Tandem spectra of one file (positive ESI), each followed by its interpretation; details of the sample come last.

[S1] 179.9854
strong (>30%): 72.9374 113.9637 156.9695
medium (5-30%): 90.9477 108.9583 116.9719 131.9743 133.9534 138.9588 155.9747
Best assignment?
Likely iron adduct ion: FeC5H6N3O+. Confidence 0.94. It comes off at 709 s.

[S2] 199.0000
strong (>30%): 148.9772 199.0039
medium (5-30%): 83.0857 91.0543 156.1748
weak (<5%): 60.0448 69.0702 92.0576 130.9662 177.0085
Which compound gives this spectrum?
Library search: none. Formula: undetermined. It comes off at 708 s.

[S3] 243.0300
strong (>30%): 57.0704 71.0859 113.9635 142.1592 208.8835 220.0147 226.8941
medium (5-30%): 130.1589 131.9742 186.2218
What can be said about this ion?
Likely iron adduct ion: FeC7H13N3O3+. A better scan would help confirm this. Confidence 0.77. It comes off at 709 s.

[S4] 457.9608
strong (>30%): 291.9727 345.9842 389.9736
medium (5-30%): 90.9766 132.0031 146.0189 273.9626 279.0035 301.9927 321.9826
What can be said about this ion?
Likely inorganic or metal-containing ion. Confidence 0.80. It comes off at 708 s.

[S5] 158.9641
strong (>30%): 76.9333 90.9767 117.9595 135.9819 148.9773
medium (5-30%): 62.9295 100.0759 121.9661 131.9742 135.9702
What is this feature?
Likely inorganic or metal-containing ion. Confidence 0.80. It comes off at 708 s.

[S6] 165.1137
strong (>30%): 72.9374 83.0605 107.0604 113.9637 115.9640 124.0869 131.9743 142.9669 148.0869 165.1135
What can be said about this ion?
Best ion formula, uncertain: C8H13N4+. It comes off at 708 s.

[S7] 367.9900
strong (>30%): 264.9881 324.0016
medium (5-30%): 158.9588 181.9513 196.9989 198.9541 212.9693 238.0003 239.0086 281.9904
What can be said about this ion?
Likely iron adduct ion: FeC9H14NO11+. Confidence 0.80. It comes off at 707 s.

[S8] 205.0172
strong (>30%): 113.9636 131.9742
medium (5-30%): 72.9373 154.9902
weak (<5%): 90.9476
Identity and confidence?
Likely inorganic or metal-containing ion. Confidence 0.80. It comes off at 709 s.

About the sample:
Sample origin: Rattus norvegicus
Mass spectrometer: Q Exactive
Preparation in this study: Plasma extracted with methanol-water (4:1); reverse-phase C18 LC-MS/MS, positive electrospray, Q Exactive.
Sample: treatment: prebiotic diet; extract: methanol-water (4:1); time: day 60; light cycle: normal light-dark; material: blood plasma; method: C18 reverse phase, positive mode, Q Exactive; latitude and longitude as deposited: 40.10 N, 102.50 W; strain: Sprague-Dawley
Dataset: ONR Primary - Rat - plasma
MassIVE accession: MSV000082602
